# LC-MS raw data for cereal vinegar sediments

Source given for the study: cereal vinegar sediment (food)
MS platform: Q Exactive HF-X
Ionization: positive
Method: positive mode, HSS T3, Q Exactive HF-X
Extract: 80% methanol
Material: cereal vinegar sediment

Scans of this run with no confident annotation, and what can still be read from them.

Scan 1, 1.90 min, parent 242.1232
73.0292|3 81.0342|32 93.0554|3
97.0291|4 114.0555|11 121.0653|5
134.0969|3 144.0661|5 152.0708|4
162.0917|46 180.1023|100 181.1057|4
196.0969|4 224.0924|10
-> Low-mass fragments fit 114.0555 C5H8NO2+, 81.0342 C5H5O+. Formula: undetermined. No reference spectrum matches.

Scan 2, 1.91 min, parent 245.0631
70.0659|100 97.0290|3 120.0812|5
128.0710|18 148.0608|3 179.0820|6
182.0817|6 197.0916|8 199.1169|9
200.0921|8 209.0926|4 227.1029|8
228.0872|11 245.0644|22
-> Formula: undetermined. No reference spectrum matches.

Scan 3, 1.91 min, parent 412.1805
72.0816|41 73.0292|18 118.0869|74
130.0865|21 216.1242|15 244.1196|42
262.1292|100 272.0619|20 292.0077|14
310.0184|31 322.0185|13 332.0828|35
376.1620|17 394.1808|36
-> Likely formula C16H29NO11 ([M+H]+, ion C16H30NO11+).
Annotated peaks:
- 376.1620 C16H26NO9+ (2 H2O lost)
- 272.0619 C7H14NO10+ (C9H16O lost)
- 262.1292 C11H20NO6+ (C5H10O5 lost)
- 244.1196 C11H18NO5+ (C5H12O6 lost)
- 216.1242 C10H18NO4+ (C6H12O7 lost)
- 130.0865 C6H12NO2+
- 118.0869 C5H12NO2+
- 73.0292 C3H5O2+
- 72.0816 C4H10N+

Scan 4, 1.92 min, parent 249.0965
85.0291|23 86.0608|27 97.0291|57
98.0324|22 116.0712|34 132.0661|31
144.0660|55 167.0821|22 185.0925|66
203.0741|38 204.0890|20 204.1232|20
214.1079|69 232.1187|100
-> Low-mass fragments fit 167.0821 C8H11N2O2+, 144.0660 C6H10NO3+, 132.0661 C5H10NO3+, 116.0712 C5H10NO2+, 97.0291 C5H5O2+, 86.0608 C4H8NO+, 85.0291 C4H5O2+. Formula: undetermined. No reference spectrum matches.

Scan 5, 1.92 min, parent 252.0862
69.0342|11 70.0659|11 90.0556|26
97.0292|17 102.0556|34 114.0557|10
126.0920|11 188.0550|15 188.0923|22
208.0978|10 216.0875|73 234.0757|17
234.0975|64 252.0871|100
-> Tentative composition C12H14NO5+. This ion alone may not settle the call.

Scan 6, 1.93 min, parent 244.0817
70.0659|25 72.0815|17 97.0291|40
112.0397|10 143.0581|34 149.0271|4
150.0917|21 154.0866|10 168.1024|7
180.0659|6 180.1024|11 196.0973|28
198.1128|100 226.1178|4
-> Tentative composition C10H14NO6+. This ion alone may not settle the call.

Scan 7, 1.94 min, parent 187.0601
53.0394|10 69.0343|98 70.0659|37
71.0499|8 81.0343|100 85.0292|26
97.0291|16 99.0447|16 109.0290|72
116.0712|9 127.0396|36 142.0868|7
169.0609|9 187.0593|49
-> Precursor loses C2H4O2 to 127.0396. Low-mass fragments fit 127.0396 C6H7O3+, 109.0290 C6H5O2+, 99.0447 C5H7O2+, 97.0291 C5H5O2+, 85.0292 C4H5O2+, 81.0343 C5H5O+, 71.0499 C4H7O+, 69.0343 C4H5O+, 53.0394 C4H5+. Formula: undetermined. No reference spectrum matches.

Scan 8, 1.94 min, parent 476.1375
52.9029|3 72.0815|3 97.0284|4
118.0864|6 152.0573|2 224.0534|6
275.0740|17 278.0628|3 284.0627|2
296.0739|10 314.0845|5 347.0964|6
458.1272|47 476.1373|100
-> Precursor loses C5H7NO3 to 347.0964. Low-mass fragments fit 118.0864 C5H12NO2+, 72.0815 C4H10N+. Formula: undetermined. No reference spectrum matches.
